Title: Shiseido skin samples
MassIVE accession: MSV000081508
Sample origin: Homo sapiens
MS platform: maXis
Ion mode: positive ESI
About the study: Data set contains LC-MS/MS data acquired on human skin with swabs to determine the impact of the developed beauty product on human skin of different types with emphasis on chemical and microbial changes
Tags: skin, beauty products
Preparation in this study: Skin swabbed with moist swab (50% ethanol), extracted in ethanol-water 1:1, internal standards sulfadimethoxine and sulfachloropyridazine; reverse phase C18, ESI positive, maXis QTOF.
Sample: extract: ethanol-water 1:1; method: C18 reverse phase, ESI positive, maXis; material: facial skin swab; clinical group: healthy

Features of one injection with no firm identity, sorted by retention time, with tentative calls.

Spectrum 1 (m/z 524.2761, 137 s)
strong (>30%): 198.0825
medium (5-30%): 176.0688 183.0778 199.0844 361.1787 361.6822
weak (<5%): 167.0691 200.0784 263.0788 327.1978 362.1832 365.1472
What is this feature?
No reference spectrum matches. Candidate ion formulas, none certain: C27H43NO7P+ 0.11.

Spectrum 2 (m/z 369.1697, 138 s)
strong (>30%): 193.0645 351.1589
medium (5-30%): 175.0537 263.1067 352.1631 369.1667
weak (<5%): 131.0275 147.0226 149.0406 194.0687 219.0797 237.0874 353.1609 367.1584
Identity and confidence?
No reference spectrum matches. Candidate ion formulas, none certain: C22H25O5+ 0.88. Assuming C22H25O5+: assigned ions: 351.1589 C22H23O4+, 263.1067 C18H15O2+, 219.0797 C16H11O+, 193.0645 C14H9O+. Losses from the precursor: H2O to 351.1589.

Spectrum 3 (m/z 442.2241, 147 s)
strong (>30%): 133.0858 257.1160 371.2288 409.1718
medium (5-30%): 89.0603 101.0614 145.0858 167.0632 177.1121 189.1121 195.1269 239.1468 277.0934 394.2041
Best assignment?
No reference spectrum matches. No confident formula. Losses from the precursor: C8H13NO5 to 239.1468. Small ions: 101.0614 C5H9O2+, 89.0603 C4H9O2+. Commonly read as 89.0603 (polyethylene glycol unit), though other structures fit.

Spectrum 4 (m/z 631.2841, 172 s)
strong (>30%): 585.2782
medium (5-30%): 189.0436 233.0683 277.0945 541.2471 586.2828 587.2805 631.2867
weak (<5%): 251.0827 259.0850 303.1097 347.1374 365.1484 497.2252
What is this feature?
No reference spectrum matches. Candidate ion formulas, none certain: C32H43N2O11+ 0.18; C39H39N2O6+ 0.13. Losses from the precursor: CH2O2 to 585.2782.

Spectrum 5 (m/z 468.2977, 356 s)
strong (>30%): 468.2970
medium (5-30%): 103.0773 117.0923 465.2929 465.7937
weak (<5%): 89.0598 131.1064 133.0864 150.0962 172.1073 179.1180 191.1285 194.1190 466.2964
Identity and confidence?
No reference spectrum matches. No confident formula. Small ions: 103.0773 C5H11O2+, 89.0598 C4H9O2+. Commonly read as 89.0598 (polyethylene glycol unit), though other structures fit.

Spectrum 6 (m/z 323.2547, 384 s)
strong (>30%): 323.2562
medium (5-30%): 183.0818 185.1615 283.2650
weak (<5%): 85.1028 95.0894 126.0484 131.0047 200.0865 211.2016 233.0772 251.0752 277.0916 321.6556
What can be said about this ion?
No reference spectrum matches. No confident formula. Small ions: 85.1028 C6H13+.

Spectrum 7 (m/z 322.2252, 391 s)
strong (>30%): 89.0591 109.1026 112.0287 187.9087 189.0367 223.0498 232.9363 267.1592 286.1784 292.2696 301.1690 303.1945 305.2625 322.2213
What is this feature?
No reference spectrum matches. No confident formula. Small ions: 109.1026 C8H13+, 89.0591 C4H9O2+. Commonly read as 89.0591 (polyethylene glycol unit), though other structures fit.

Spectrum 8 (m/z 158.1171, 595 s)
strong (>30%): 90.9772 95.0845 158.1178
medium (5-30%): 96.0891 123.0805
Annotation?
Composition C8H16NO2+; not identified further.
